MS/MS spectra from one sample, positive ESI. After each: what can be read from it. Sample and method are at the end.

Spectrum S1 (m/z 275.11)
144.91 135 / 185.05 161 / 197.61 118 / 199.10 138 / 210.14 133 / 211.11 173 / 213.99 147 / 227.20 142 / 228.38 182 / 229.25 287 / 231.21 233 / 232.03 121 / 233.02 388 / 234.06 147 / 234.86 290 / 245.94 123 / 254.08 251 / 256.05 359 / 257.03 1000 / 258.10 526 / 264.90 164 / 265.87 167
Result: Best ion formula, uncertain: C12H19O7+. This spectrum alone may not be enough to confirm it. Retention 14.1 min. Energy setting: 35.

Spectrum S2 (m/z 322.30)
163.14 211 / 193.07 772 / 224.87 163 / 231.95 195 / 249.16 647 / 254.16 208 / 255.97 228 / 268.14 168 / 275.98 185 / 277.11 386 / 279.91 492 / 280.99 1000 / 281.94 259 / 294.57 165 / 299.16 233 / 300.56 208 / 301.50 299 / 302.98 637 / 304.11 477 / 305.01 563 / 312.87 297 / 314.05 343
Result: Best ion formula, uncertain: C17H40NO4+. This spectrum alone may not be enough to confirm it. Retention 17.8 min. Energy setting: 35.

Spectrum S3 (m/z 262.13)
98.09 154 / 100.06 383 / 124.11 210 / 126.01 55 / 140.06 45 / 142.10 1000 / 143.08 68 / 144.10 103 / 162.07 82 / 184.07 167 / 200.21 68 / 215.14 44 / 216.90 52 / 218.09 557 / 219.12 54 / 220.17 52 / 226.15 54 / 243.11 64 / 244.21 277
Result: Best ion formula, uncertain: C11H20NO6+. This spectrum alone may not be enough to confirm it. Retention 18.8 min. Energy setting: 35.

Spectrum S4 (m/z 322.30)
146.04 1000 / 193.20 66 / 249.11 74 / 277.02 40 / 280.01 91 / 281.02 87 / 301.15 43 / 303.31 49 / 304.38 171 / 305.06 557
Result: Best ion formula, uncertain: C17H40NO4+. This spectrum alone may not be enough to confirm it. Retention 18.7 min. Energy setting: 35.

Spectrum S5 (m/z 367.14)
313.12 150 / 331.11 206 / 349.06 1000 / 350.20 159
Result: Best ion formula, uncertain: C18H23O8+. This spectrum alone may not be enough to confirm it. Retention 12.0 min. Energy setting: 35.

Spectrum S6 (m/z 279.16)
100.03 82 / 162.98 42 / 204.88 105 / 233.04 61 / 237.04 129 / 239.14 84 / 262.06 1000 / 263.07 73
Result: Best ion formula, uncertain: C11H23N2O6+. This spectrum alone may not be enough to confirm it. Retention 18.8 min. Energy setting: 35.

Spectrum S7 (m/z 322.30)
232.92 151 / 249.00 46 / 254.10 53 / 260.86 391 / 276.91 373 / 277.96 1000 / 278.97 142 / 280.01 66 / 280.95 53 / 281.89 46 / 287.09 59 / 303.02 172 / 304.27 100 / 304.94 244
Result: Best ion formula, uncertain: C17H40NO4+. This spectrum alone may not be enough to confirm it. Retention 7.8 min. Energy setting: 35.

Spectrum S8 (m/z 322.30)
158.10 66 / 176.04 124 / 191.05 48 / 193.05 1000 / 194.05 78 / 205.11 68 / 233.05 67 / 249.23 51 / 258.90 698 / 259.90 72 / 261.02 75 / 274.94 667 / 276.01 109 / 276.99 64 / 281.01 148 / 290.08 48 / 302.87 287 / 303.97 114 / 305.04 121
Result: Best ion formula, uncertain: C17H40NO4+. This spectrum alone may not be enough to confirm it. Retention 13.7 min. Energy setting: 35.

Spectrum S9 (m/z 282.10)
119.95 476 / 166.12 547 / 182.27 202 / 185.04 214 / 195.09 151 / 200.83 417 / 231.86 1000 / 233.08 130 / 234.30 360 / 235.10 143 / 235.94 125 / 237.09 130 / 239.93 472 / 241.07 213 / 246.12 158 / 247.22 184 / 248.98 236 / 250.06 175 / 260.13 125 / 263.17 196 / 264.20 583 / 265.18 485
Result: Best ion formula, uncertain: C13H16NO6+. This spectrum alone may not be enough to confirm it. Retention 18.2 min. Energy setting: 35.

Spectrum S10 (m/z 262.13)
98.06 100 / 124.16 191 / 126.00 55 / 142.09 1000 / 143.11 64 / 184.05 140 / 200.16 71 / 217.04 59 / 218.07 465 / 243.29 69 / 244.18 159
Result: Best ion formula, uncertain: C11H20NO6+. This spectrum alone may not be enough to confirm it. Retention 18.0 min. Energy setting: 35.

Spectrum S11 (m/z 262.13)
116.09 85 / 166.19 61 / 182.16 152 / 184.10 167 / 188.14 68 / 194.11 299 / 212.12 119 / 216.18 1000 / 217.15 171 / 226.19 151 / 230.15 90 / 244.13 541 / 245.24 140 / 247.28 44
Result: Best ion formula, uncertain: C11H20NO6+. This spectrum alone may not be enough to confirm it. Retention 7.2 min. Energy setting: 35.

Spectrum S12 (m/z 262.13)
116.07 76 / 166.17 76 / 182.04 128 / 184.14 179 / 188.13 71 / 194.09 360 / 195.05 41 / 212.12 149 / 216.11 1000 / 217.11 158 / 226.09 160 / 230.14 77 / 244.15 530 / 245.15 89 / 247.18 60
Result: Best ion formula, uncertain: C11H20NO6+. This spectrum alone may not be enough to confirm it. Retention 10.1 min. Energy setting: 35.

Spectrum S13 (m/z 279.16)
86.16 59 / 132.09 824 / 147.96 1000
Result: Best ion formula, uncertain: C14H24NaO4+. This spectrum alone may not be enough to confirm it. Retention 12.9 min. Energy setting: 35.

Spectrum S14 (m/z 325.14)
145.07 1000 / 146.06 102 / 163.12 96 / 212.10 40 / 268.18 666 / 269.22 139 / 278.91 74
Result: Best ion formula, uncertain: C15H21N2O6+. This spectrum alone may not be enough to confirm it. Retention 16.0 min. Energy setting: 35.

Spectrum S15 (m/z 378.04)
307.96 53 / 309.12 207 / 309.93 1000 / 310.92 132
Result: The ion is C15H17Cl3N3O2+. The selected precursor is its M+2 isotope peak. Retention 8.3 min. Energy setting: 35.

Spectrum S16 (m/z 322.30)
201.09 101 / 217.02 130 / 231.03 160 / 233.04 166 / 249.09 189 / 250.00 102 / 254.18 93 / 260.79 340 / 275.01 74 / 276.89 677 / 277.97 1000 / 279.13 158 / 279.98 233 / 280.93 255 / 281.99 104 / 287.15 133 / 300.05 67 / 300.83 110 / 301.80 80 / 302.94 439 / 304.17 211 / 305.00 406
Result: Best ion formula, uncertain: C17H40NO4+. This spectrum alone may not be enough to confirm it. Retention 8.7 min. Energy setting: 35.

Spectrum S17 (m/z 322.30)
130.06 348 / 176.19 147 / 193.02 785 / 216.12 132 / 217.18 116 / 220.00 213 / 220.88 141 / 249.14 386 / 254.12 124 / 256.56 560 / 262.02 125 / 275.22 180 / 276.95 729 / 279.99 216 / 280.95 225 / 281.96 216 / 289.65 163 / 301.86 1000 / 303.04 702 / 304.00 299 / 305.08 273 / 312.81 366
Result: Best ion formula, uncertain: C17H40NO4+. This spectrum alone may not be enough to confirm it. Retention 15.9 min. Energy setting: 35.

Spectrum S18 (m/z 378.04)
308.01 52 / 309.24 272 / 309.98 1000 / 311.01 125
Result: The ion is C15H17Cl3N3O2+. The selected precursor is its M+2 isotope peak. Retention 9.1 min. Energy setting: 35.

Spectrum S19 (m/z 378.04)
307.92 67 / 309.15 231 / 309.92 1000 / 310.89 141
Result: Best ion formula, uncertain: C15H17Cl3N3O2+. The selected precursor is its M+2 isotope peak. Retention 7.6 min. Energy setting: 35.

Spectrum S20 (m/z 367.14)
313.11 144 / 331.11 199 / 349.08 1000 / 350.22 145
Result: Best ion formula, uncertain: C18H23O8+. This spectrum alone may not be enough to confirm it. Retention 13.2 min. Energy setting: 35.

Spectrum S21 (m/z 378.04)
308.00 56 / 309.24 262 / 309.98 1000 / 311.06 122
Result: Best ion formula, uncertain: C15H17Cl3N3O2+. The selected precursor is its M+2 isotope peak. Retention 7.2 min. Energy setting: 35.

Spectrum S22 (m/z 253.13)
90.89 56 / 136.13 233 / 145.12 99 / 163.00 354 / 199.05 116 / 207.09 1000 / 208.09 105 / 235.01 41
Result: Best ion formula, uncertain: C11H17N4O3+. This spectrum alone may not be enough to confirm it. Retention 15.2 min. Energy setting: 35.

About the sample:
Species named by the depositors: Lotus japonicus
Mass spectrometer: LTQ-FT (Thermo Fisher Scientific)
This injection: tissue: leaf; ecotype: MG-20; organism: Lotus japonicus
Title: Metabolic profiling of flavonoids in Lotus japonicus
